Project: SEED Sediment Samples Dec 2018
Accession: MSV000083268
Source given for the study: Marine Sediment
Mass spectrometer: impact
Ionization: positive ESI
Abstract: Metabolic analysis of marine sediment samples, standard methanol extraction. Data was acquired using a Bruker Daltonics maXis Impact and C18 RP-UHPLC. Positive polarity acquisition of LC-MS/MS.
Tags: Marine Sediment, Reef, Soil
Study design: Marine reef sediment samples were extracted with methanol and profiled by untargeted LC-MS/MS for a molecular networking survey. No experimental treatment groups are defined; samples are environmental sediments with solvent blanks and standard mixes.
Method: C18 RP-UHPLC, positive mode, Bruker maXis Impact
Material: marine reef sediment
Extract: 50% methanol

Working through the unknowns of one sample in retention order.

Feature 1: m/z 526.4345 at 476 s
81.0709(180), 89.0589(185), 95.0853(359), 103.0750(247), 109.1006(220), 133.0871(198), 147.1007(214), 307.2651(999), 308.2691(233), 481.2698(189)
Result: By mass alone: 147.1007 C7H15O3+, 109.1006 C8H13+, 103.0750 C5H11O2+, 95.0853 C7H11+, 89.0589 C4H9O2+. Often a marker: 89.0589 (polyethylene glycol unit); isomers are possible.

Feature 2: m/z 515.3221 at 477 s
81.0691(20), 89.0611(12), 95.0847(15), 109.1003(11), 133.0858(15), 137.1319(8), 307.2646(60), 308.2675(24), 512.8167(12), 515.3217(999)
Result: By mass alone: 137.1319 C10H17+, 109.1003 C8H13+, 95.0847 C7H11+, 81.0691 C6H9+.

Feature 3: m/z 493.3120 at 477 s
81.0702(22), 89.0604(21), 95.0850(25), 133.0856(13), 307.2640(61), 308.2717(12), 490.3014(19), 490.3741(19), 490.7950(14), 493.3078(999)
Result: By mass alone: 133.0856 C6H13O3+, 95.0850 C7H11+. Often a marker: 133.0856 (polyethylene glycol unit); isomers are possible.

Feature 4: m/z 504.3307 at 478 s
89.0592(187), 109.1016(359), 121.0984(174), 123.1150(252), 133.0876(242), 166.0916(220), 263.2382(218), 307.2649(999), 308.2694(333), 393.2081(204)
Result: By mass alone: 89.0592 C4H9O2+. Often a marker: 89.0592 (polyethylene glycol unit); isomers are possible.

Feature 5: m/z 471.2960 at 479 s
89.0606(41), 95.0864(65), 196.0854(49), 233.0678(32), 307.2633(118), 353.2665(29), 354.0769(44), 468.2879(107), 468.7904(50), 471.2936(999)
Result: Best ion formula, uncertain: C25H43O8+. A better scan would help confirm this.

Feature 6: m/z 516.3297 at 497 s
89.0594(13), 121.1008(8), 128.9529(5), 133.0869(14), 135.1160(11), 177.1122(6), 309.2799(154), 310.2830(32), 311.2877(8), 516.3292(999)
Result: By mass alone: 135.1160 C10H15+, 121.1008 C9H13+, 89.0594 C4H9O2+.

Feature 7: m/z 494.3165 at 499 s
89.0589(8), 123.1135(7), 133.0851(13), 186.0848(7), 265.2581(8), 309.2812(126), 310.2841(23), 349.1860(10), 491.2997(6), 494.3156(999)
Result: By mass alone: 133.0851 C6H13O3+, 89.0589 C4H9O2+.

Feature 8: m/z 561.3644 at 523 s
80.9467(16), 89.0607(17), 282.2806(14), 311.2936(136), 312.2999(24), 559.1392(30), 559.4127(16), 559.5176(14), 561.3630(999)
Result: Tentative formulas, best first: C29H53O10+ (40% of fragment height).

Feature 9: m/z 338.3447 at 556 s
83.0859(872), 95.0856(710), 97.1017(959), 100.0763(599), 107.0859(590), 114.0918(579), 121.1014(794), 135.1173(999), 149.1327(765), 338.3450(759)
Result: Not annotated.

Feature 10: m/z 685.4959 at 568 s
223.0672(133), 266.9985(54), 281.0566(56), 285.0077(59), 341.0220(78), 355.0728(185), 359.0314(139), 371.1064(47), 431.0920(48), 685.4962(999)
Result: No annotation.

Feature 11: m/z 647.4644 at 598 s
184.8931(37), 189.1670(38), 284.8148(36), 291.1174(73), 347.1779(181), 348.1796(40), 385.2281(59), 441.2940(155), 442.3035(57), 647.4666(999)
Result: Tentative formulas, best first: C37H63N2O7+ (55% of fragment height).

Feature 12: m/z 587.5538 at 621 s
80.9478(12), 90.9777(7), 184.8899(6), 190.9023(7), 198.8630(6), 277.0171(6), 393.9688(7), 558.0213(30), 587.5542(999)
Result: Reads as inorganic or metal-containing ion. Confidence 0.65.

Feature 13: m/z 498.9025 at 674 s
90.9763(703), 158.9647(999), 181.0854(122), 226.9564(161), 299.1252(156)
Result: Reads as inorganic or metal-containing ion. Confidence 0.65.

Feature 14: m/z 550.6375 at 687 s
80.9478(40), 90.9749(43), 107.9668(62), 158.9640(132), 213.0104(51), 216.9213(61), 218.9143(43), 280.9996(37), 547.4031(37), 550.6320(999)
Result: Reads as inorganic or metal-containing ion. Confidence 0.65.

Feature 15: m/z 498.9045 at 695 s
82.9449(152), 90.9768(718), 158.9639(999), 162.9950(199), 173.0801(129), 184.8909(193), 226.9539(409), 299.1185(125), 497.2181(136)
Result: Probably not a sample metabolite as such: salt cluster ion, C7H3O10F6Na6+. Confidence 0.96.

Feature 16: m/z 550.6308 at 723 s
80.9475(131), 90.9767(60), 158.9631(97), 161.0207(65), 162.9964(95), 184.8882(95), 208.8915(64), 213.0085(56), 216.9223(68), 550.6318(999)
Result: Reads as inorganic or metal-containing ion. Confidence 0.80.

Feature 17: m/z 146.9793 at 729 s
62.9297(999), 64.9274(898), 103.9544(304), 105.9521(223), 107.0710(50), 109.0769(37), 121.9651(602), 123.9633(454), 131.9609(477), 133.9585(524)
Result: Reads as inorganic or metal-containing ion. Confidence 0.80.

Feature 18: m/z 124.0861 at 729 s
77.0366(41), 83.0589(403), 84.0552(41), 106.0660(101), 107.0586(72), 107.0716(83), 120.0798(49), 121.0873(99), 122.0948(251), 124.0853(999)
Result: Mass differences fit NH3 to 107.0586. By mass alone: 84.0552 C3H6N3+.

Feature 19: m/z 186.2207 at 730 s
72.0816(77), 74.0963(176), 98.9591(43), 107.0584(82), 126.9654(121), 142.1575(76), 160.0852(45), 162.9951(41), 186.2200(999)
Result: By mass alone: 142.1575 C9H20N+, 74.0963 C4H12N+.

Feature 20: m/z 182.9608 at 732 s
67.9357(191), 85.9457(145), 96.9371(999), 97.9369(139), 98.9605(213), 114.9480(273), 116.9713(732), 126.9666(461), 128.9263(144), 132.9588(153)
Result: Reads as inorganic or metal-containing ion. Confidence 0.80.

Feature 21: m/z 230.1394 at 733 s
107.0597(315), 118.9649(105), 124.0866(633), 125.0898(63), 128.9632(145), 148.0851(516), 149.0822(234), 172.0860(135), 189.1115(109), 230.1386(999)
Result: By mass alone: 172.0860 C10H10N3+, 107.0597 C6H7N2+.

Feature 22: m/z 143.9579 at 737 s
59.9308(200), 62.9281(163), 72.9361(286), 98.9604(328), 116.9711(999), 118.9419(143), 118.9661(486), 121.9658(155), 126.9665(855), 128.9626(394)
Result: Reads as inorganic or metal-containing ion. Confidence 0.80.

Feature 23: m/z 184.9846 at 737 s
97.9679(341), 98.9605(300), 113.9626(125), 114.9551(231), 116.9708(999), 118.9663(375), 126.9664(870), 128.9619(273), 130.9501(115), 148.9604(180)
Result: Reads as inorganic or metal-containing ion. Confidence 0.80.

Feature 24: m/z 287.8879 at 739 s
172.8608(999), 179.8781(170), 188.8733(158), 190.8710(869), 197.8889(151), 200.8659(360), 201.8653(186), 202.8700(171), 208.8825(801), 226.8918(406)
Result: Reads as inorganic or metal-containing ion. Confidence 0.80.

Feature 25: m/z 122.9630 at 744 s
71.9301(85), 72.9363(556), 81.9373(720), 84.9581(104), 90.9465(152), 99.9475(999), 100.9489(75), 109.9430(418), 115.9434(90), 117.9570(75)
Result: Reads as inorganic or metal-containing ion. Confidence 0.80.

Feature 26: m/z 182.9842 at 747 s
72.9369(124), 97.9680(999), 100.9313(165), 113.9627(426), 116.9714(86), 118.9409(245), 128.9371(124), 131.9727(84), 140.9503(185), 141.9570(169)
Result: Reads as inorganic or metal-containing ion. Confidence 0.80.
